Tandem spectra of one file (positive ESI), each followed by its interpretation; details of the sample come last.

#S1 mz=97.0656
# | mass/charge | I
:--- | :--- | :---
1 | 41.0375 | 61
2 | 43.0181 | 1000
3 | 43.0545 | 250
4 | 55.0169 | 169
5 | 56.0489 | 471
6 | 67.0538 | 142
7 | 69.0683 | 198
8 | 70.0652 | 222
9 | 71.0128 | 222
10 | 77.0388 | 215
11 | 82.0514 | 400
Precursor loses CH2O to 67.0538. By mass alone: 55.0169 C3H3O+, 43.0545 C3H7+, 43.0181 C2H3O+. Observed at 108.2 min.

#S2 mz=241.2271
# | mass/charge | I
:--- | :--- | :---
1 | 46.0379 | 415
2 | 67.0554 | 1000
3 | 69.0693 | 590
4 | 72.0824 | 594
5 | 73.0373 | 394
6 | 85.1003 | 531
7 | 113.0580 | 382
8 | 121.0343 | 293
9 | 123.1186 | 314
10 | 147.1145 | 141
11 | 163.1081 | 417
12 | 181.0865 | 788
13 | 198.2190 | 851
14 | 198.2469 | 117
By mass alone: 85.1003 C6H13+, 69.0693 C5H9+, 67.0554 C5H7+. Observed at 109.2 min.

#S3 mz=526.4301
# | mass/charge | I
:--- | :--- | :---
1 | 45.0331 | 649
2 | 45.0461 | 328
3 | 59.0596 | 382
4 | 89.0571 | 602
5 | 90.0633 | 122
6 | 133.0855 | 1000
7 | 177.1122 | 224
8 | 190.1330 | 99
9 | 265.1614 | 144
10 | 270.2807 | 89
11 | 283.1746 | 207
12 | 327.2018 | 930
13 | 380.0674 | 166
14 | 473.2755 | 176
Tentative composition C27H60NO8+. The call may need more than this one scan. Observed at 109.8 min.

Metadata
Organism: Homo sapiens
Acquired on: 6545 Q-TOF LC/MS
Dose: 10 uL injection
Project: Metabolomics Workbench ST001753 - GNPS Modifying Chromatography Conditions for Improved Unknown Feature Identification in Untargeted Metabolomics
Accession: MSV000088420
